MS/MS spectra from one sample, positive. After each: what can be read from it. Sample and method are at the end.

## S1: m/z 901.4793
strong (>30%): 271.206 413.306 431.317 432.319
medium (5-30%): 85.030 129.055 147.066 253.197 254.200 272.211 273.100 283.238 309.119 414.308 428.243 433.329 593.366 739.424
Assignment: [M+H]+ of C45H72O18; a weak lead is CC1OC(OC2C(OC3CCC4(C)C(=CCC5C4CCC4(C)C5CC5OC6(CCC(CO)CO6)C(C)C54)C3)OC(CO)C(O)C2OC2OC(CO)C(O)C(O)C2O)C(O)C(O)C1O or something close to it. Likely class: Steroids and steroid derivatives. Elutes at 265 s.
Annotated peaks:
85.030: C4H5O2+
129.055: C6H9O3+
147.066: C6H11O4+
253.197: C19H25+
271.206: C19H27O+
273.100: C12H17O7+
309.119: C12H21O9+
413.306: C27H41O3+
431.317: C27H43O4+

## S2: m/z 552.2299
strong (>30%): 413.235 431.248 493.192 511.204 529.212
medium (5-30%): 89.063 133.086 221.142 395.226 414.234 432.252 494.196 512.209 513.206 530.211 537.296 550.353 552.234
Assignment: Not annotated. Elutes at 266 s.

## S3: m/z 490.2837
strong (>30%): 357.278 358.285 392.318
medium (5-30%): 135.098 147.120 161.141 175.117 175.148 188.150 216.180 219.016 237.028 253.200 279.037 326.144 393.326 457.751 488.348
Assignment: Ion formula probably C27H40NO7+. This scan alone may not settle the call. Elutes at 266 s.
Annotated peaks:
175.148: C13H19+
357.278: C24H37O2+ (loss of C3H3NO5)

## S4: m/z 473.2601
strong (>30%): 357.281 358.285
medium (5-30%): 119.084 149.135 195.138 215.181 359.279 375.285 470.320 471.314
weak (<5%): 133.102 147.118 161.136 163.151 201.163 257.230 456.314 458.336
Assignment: Composition C24H41O7S+; not identified further. This scan alone may not settle the call. Elutes at 266 s.

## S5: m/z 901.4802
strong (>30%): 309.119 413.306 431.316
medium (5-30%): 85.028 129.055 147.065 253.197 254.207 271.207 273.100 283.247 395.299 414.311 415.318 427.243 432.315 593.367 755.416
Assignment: [M+H]+ of C45H72O18; a weak lead is CC1OC(OC2C(OC3CCC4(C)C(=CCC5C4CCC4(C)C5CC5OC6(CCC(CO)CO6)C(C)C54)C3)OC(CO)C(O)C2OC2OC(CO)C(O)C(O)C2O)C(O)C(O)C1O or something close to it. Likely class: Steroids and steroid derivatives. Elutes at 267 s.
Annotated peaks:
85.028: C4H5O2+
129.055: C6H9O3+
147.065: C6H11O4+
253.197: C19H25+
271.207: C19H27O+
273.100: C12H17O7+
309.119: C12H21O9+
413.306: C27H41O3+
427.243: C33H31+
431.316: C27H43O4+
593.367: C33H53O9+
755.416: C35H63O17+ (loss of C10H10O)

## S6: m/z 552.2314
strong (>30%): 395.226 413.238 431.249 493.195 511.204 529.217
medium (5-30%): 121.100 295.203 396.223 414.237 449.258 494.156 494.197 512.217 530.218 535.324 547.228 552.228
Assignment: Not annotated. Elutes at 267 s.

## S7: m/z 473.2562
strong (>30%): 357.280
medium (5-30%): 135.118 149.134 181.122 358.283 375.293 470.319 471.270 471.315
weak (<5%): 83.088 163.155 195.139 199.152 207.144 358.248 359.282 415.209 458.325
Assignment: Composition C24H41O7S+; not identified further. This scan alone may not settle the call. Elutes at 267 s.

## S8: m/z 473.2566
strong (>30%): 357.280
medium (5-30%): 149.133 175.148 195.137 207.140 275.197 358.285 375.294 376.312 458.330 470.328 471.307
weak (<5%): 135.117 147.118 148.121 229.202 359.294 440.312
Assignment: Composition C24H41O7S+; not identified further. This scan alone may not settle the call. Elutes at 268 s.

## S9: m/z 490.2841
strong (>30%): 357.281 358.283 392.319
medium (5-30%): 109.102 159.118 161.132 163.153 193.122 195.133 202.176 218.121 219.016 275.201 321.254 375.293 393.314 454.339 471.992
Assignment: Composition C24H44NO7S+; not identified further. Likely class: Steroids and steroid derivatives. Elutes at 268 s.
Annotated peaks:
109.102: C8H13+
159.118: C12H15+
161.132: C12H17+
275.201: C18H27O2+
375.293: C21H43O3S+ (loss of C3HNO4)
392.319: C24H42NO3+ (loss of H2O4S)

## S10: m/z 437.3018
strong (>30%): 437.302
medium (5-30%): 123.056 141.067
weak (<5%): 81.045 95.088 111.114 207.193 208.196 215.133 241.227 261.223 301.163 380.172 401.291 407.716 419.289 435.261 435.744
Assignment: Ion formula probably C27H42NaO3+. Another ion of the same compound would help confirm this. Elutes at 270 s.

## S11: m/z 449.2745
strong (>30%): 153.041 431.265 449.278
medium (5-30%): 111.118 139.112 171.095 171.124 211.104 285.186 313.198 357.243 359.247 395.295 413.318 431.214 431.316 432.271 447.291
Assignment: Precursor loses H2O to 431.265. Small ions: 111.118 C8H15+. Elutes at 270 s.

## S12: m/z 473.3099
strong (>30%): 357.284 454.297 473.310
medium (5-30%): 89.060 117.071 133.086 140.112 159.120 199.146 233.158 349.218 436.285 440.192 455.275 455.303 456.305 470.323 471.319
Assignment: Small ions: 117.071 C9H9+, 89.060 C4H9O2+. Commonly read as 89.060 (polyethylene glycol unit), though other structures fit. Elutes at 271 s.

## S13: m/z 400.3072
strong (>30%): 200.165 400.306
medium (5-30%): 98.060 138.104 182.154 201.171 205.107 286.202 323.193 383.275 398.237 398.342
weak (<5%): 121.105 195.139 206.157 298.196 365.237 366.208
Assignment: Ion formula probably C22H42NO5+. Elutes at 271 s.
Annotated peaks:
98.060: C5H8NO+
182.154: C11H20NO+
195.139: C12H19O2+
200.165: C11H22NO2+
205.107: C9H17O5+ (loss of C13H25N)
206.157: C13H20NO+ (loss of C9H22O4)
286.202: C15H28NO4+ (loss of C7H14O)
400.306: precursor

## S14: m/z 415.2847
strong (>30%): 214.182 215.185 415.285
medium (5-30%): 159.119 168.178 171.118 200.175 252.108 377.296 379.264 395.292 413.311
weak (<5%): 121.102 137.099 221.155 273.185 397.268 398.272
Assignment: Ion formula probably C26H39O4+. This scan alone may not settle the call. Elutes at 272 s.

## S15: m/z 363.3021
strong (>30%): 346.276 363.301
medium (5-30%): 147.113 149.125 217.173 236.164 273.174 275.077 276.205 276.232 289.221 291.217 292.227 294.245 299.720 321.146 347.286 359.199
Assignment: Ion formula probably C22H39N2O2+. Elutes at 272 s.
Annotated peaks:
147.113: C6H15N2O2+
217.173: C14H21N2+ (loss of C8H18O2)
276.232: C18H30NO+ (loss of C4H9NO)
292.227: C18H30NO2+ (loss of C4H9N)
294.245: C18H32NO2+ (loss of C4H7N)
346.276: C22H36NO2+ (loss of NH3)
363.301: precursor

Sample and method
Source: Homo sapiens
Acquired on: maXis
Study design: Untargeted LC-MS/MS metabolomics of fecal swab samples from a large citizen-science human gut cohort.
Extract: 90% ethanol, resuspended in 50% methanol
Material: feces
Study: AmericanGut3K dataset
MassIVE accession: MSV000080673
